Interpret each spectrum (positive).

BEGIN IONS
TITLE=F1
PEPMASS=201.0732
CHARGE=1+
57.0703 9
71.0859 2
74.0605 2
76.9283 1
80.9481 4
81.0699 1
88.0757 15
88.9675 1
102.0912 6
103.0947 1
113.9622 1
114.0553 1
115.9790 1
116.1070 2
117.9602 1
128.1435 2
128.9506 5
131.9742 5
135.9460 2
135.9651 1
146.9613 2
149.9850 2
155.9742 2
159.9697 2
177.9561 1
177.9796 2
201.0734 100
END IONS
Likely inorganic or metal-containing ion. This scan alone may not settle the call. RT = 4.2 min

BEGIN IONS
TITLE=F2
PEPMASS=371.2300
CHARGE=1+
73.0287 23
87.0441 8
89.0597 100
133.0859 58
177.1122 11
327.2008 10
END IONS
Likely Octaethylene glycol, OCCOCCOCCOCCOCCOCCOCCOCCO or a close isomer (C16H34O9, [M+H]+). RT = 4.2 min.
Peaks: 327.2008 C14H31O8+ (loss of C2H4O); 177.1122 C8H17O4+; 89.0597 C4H9O2+; 87.0441 C4H7O2+; 73.0287 C3H5O2+
Candidates for C16H34O9 [M+H]+, with the chance of each: Octaethylene glycol, OCCOCCOCCOCCOCCOCCOCCOCCO: 0.46; none of these: 0.54

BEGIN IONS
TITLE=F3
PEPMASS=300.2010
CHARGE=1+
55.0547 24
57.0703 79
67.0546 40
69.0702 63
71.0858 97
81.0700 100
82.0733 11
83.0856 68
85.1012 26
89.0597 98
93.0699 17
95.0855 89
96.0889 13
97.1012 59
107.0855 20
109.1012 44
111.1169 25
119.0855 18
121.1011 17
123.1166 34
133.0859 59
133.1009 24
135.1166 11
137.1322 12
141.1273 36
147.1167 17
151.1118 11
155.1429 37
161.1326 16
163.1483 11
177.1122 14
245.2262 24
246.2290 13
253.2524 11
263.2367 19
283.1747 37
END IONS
Ion C12H30NO7+, likely [M+NH4]+ of C12H26O7; structure open. RT = 4.1 min.
Peaks: 283.1747 C12H27O7+ (loss of NH3); 155.1429 C10H19O+; 151.1118 C10H15O+; 147.1167 C11H15+; 141.1273 C9H17O+; 137.1322 C10H17+; 135.1166 C10H15+; 123.1166 C9H15+; 121.1011 C9H13+; 119.0855 C9H11+; 111.1169 C8H15+; 109.1012 C8H13+; 107.0855 C8H11+; 97.1012 C7H13+; 95.0855 C7H11+; 93.0699 C7H9+; 89.0597 C4H9O2+; 85.1012 C6H13+; 83.0856 C6H11+; 81.0700 C6H9+; 71.0858 C5H11+; 69.0702 C5H9+; 67.0546 C5H7+; 57.0703 C4H9+; 55.0547 C4H7+
Candidates for C12H26O7 [M+NH4]+, with the chance of each: Hexaethylene glycol, OCCOCCOCCOCCOCCOCCO: 0.18; none of these: 0.82

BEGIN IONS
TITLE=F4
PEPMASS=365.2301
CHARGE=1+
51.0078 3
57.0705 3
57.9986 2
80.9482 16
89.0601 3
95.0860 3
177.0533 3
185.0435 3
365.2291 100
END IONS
Fragments with one fitting formula: 95.0860 C7H11+, 89.0601 C4H9O2+, 57.0705 C4H9+. RT = 4.3 min

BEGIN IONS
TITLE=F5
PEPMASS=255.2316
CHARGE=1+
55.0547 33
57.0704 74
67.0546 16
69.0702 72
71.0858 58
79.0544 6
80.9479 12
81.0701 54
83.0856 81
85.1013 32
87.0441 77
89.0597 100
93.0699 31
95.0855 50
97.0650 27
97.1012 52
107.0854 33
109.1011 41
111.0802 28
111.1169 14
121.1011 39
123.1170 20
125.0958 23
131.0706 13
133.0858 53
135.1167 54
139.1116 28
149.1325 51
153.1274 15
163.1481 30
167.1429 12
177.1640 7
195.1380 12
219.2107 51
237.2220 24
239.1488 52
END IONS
Ion C16H31O2+, likely [M+H]+ of C16H30O2; structure open. RT = 4.2 min.
Peaks: 237.2220 C16H29O+ (loss of H2O); 219.2107 C16H27+ (loss of 2 H2O); 177.1640 C13H21+ (loss of C3H10O2); 167.1429 C11H19O+ (loss of C5H12O); 153.1274 C10H17O+; 139.1116 C9H15O+; 135.1167 C10H15+; 125.0958 C8H13O+; 123.1170 C9H15+; 121.1011 C9H13+; 111.1169 C8H15+; 111.0802 C7H11O+; 109.1011 C8H13+; 107.0854 C8H11+; 97.1012 C7H13+; 97.0650 C6H9O+; 95.0855 C7H11+; 93.0699 C7H9+; 87.0441 C4H7O2+; 85.1013 C6H13+; 83.0856 C6H11+; 81.0701 C6H9+; 79.0544 C6H7+; 71.0858 C5H11+; 69.0702 C5H9+; 67.0546 C5H7+; 57.0704 C4H9+; 55.0547 C4H7+

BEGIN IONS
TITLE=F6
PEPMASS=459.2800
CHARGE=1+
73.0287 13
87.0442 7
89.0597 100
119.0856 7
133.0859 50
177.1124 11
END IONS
[M+H]+ of C20H42O11; best candidate, uncertain: decaethylene glycol, OCCOCCOCCOCCOCCOCCOCCOCCOCCOCCO. Likely class: Organooxygen compounds. RT = 4.1 min.
Peaks: 177.1124 C8H17O4+; 119.0856 C9H11+; 89.0597 C4H9O2+; 87.0442 C4H7O2+; 73.0287 C3H5O2+
Candidates for C20H42O11 [M+H]+, with the chance of each: decaethylene glycol, OCCOCCOCCOCCOCCOCCOCCOCCOCCOCCO: 0.67; none of these: 0.33

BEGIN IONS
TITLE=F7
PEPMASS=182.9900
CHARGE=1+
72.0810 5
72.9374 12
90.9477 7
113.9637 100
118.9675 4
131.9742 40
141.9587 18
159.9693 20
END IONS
Likely inorganic or metal-containing ion. RT = 4.2 min

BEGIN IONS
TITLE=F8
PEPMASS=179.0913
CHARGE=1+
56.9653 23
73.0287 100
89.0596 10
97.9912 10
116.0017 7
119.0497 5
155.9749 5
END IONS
Ion formula probably C7H15O5+. RT = 4.3 min.
Peaks: 89.0596 C4H9O2+ (loss of C3H6O3); 73.0287 C3H5O2+
Candidates for C7H14O5 [M+H]+, with the chance of each: 2-[2-(2-hydroxyethoxy)ethoxy]ethyl formate, O=COCCOCCOCCO: 0.40; none of these: 0.60

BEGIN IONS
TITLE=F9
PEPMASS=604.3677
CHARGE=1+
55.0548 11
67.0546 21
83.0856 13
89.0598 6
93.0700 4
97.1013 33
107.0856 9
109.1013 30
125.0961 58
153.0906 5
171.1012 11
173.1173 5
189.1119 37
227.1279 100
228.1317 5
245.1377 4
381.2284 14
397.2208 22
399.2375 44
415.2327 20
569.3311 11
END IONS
Ion formula probably C30H54NO11+. RT = 4.1 min.
Peaks: 569.3311 C30H49O10+ (loss of H2O + NH3); 415.2327 C21H35O8+; 399.2375 C21H35O7+; 397.2208 C21H33O7+; 381.2284 C21H33O6+; 245.1377 C12H21O5+; 227.1279 C12H19O4+; 189.1119 C9H17O4+; 173.1173 C9H17O3+; 171.1012 C9H15O3+; 153.0906 C9H13O2+; 125.0961 C8H13O+; 109.1013 C8H13+; 107.0856 C8H11+; 97.1013 C7H13+; 93.0700 C7H9+; 89.0598 C4H9O2+; 83.0856 C6H11+; 67.0546 C5H7+; 55.0548 C4H7+

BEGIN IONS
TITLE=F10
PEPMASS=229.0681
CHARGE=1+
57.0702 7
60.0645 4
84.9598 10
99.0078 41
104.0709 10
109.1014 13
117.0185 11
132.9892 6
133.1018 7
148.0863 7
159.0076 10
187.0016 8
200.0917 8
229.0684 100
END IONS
Fragments with one fitting formula: 148.0863 C8H10N3+, 57.0702 C4H9+. RT = 4.3 min

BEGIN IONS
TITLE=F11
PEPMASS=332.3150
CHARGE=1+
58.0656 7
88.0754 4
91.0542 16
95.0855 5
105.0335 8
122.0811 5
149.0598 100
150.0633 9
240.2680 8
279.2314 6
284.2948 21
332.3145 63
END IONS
Ion formula probably C19H42NO3+. This scan alone may not settle the call. RT = 4.2 min

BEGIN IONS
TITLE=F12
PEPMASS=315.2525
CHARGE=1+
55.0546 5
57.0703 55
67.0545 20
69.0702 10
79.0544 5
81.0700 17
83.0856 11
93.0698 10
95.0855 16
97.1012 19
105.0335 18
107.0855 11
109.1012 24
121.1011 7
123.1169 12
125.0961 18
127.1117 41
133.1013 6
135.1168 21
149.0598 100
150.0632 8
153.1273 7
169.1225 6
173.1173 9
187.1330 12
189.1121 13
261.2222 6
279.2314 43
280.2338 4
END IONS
The ion is C18H35O4+. RT = 4.1 min.
Peaks: 279.2314 C18H31O2+ (loss of 2 H2O); 261.2222 C18H29O+ (loss of 3 H2O); 189.1121 C9H17O4+; 187.1330 C10H19O3+; 173.1173 C9H17O3+; 169.1225 C10H17O2+; 153.1273 C10H17O+; 135.1168 C10H15+; 127.1117 C8H15O+; 125.0961 C8H13O+; 123.1169 C9H15+; 121.1011 C9H13+; 109.1012 C8H13+; 107.0855 C8H11+; 105.0335 C7H5O+; 97.1012 C7H13+; 95.0855 C7H11+; 93.0698 C7H9+; 83.0856 C6H11+; 81.0700 C6H9+; 79.0544 C6H7+; 69.0702 C5H9+; 67.0545 C5H7+; 57.0703 C4H9+; 55.0546 C4H7+

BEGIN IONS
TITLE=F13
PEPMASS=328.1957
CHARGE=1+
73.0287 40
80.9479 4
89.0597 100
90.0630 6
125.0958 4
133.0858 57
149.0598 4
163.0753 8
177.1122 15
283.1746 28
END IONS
Likely O=COCCOCCOCCOCCOCCOCCO (C13H26O8, [M+NH4]+). RT = 4.3 min.
Peaks: 283.1746 C12H27O7+ (loss of CH3NO); 177.1122 C8H17O4+ (piece *CCOCCOCCOCCO); 163.0753 C10H11O2+; 149.0598 C9H9O2+; 125.0958 C8H13O+; 89.0597 C4H9O2+ (piece *CCOCCO); 73.0287 C3H5O2+
Candidates for C13H26O8 [M+NH4]+, with the chance of each: O=COCCOCCOCCOCCOCCOCCO: 0.75; none of these: 0.25

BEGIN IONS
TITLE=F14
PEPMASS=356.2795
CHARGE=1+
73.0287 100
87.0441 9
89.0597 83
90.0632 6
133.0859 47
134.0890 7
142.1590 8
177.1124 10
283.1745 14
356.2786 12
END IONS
Ion C20H38NO4+, likely [M+NH4]+ of C20H34O4; structure open. RT = 4.2 min.
Peaks: 356.2786 C20H38NO4+ precursor; 87.0441 C4H7O2+; 73.0287 C3H5O2+

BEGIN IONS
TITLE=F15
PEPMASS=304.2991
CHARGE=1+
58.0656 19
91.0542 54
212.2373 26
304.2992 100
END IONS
Likely Benzododecinium, CCCCCCCCCCCC[N+](C)(C)Cc1ccccc1 or a close isomer (C21H38N, [M]+). Likely class: Benzene and substituted derivatives. RT = 4.2 min.
Peaks: 304.2992 C21H38N+ precursor; 212.2373 C14H30N+ (loss of C7H8); 91.0542 C7H7+; 58.0656 C3H8N+
Candidates for C21H38N [M]+, with the chance of each: Benzododecinium, CCCCCCCCCCCC[N+](C)(C)Cc1ccccc1: 0.70; none of these: 0.30

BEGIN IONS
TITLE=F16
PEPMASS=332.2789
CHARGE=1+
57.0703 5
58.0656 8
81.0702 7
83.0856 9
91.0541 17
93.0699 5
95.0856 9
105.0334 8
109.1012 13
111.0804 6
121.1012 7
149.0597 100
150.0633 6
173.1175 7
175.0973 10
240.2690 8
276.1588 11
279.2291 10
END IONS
Ion C18H38NO4+, likely [M+NH4]+ of C18H34O4; structure open. RT = 4.2 min

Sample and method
Source given for the study: environmental samples
Acquired on: Q Exactive
Preparation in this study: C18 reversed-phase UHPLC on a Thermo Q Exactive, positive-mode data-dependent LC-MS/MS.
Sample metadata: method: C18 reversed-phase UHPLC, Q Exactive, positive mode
Dataset: EMP 500 Metabolomics
Accession: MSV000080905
